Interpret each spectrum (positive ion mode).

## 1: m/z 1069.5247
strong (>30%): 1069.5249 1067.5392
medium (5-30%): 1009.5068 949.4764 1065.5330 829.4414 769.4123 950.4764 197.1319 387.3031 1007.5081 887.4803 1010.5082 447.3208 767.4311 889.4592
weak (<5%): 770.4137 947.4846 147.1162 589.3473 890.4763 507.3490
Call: Mass differences fit C6H12O6 to 889.4592. Small ions: 147.1162 C11H15+. No formula scored well. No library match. Elutes at 6.7 min.

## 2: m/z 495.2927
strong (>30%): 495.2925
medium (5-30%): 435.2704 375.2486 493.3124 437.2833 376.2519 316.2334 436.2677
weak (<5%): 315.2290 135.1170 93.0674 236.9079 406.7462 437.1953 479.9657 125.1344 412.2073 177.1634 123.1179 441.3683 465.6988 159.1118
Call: Mass differences fit C2H4O2 to 435.2704, C6H12O6 to 315.2290. Best ion formula, uncertain: C27H43O8+. Elutes at 6.7 min.

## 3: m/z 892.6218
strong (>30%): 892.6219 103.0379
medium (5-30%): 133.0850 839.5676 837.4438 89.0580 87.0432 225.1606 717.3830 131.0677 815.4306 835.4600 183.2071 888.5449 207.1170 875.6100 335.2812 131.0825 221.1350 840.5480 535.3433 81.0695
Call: Small ions: 103.0379 C4H7O3+, 89.0580 C4H9O2+, 87.0432 C4H7O2+. No formula scored well. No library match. Elutes at 6.8 min.

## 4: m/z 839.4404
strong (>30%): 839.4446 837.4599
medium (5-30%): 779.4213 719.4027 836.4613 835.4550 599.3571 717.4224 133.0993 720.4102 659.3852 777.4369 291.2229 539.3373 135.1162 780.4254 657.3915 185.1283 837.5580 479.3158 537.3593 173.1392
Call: Small ions: 135.1162 C10H15+. No formula scored well. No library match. Elutes at 6.7 min.

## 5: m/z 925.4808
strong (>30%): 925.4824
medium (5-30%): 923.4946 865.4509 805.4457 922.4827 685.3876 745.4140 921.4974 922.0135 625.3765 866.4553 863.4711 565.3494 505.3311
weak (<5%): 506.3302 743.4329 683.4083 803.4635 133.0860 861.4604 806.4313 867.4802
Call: Mass differences fit C2H4O2 to 865.4509, CH2O2 + H2O to 861.4604, C6H12O6 to 745.4140. No formula scored well. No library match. Elutes at 6.8 min.

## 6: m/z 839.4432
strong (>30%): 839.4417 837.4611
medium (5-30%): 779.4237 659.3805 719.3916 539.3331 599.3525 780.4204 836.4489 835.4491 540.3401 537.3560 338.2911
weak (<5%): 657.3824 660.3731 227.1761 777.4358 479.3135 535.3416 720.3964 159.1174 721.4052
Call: Mass differences fit C2H4O2 to 779.4237, C6H12O6 to 659.3805. No formula scored well. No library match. Elutes at 6.7 min.

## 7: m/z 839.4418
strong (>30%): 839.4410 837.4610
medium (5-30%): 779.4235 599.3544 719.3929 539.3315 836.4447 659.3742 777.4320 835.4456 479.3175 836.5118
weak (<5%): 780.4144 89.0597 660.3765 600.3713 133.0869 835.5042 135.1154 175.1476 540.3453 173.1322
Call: Mass differences fit C6H12O6 to 659.3742. Best ion formula, uncertain: C41H68NaO16+. A better scan would help confirm this. Elutes at 6.7 min.

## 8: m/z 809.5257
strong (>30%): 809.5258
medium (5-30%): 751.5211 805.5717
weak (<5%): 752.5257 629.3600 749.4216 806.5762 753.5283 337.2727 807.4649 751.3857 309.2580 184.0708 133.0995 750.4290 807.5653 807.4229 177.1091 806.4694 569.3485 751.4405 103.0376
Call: Small ions: 103.0376 C4H7O3+. No formula scored well. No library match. Elutes at 6.8 min.

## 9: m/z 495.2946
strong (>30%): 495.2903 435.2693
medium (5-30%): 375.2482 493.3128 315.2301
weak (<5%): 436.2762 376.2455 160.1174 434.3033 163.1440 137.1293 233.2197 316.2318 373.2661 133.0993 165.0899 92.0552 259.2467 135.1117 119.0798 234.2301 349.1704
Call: Mass differences fit C2H4O2 to 435.2693, C6H12O6 to 315.2301. Best ion formula, uncertain: C25H44NaO8+. A better scan would help confirm this. Elutes at 6.7 min.

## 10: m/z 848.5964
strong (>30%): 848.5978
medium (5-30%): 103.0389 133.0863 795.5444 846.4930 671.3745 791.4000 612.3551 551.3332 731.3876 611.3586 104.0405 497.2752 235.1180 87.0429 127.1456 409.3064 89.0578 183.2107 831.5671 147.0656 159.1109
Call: Mass differences fit NH3 to 831.5671. Small ions: 103.0389 C4H7O3+, 89.0578 C4H9O2+, 87.0429 C4H7O2+. No formula scored well. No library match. Elutes at 6.8 min.

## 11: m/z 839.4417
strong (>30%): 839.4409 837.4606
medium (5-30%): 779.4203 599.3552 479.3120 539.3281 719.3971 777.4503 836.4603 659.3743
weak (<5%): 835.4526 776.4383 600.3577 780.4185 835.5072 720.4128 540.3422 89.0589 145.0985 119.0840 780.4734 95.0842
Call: Mass differences fit C2H4O2 to 779.4203, C6H12O6 to 659.3743. Best ion formula, uncertain: C41H68NaO16+. A better scan would help confirm this. Elutes at 6.7 min.

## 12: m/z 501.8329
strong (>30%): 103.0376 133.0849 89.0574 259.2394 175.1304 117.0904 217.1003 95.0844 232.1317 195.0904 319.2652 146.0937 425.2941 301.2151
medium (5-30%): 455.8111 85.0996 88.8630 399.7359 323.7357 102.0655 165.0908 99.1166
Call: Small ions: 103.0376 C4H7O3+, 95.0844 C7H11+, 85.0996 C6H13+. No formula scored well. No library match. Elutes at 6.8 min.

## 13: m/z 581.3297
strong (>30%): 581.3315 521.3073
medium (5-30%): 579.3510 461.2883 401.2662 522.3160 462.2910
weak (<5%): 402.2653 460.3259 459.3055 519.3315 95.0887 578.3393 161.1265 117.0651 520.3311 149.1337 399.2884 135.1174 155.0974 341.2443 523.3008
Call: Mass differences fit C2H4O2 to 521.3073, C6H12O6 to 401.2662. No formula scored well. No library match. Elutes at 6.7 min.

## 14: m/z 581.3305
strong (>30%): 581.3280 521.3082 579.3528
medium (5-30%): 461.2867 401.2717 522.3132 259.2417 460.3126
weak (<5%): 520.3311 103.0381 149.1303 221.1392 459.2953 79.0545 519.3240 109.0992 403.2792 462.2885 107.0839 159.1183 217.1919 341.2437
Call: Mass differences fit C2H4O2 to 521.3082. Best ion formula, uncertain: C29H50NaO10+. Elutes at 6.7 min.

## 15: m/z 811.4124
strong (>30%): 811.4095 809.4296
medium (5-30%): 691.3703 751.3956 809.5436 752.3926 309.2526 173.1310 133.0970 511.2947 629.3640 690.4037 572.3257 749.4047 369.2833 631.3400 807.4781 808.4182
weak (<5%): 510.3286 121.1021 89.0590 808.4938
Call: Best ion formula, uncertain: C41H63O16+. A better scan would help confirm this. Elutes at 6.7 min.

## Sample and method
Source: Homo sapiens
Acquired on: maXis impact HD
Study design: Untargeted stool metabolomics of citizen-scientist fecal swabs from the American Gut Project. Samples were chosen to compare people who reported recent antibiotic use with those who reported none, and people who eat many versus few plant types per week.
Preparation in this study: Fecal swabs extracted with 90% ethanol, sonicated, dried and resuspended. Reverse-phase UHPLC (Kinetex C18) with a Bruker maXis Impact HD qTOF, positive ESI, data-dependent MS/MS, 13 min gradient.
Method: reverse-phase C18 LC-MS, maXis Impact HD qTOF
Extract: 90% ethanol-water
Material: stool (fecal swab)
Data set: American Gut Phase 1 - Metabolomics
Tags: human, stool, fecal, metabolome
Accession: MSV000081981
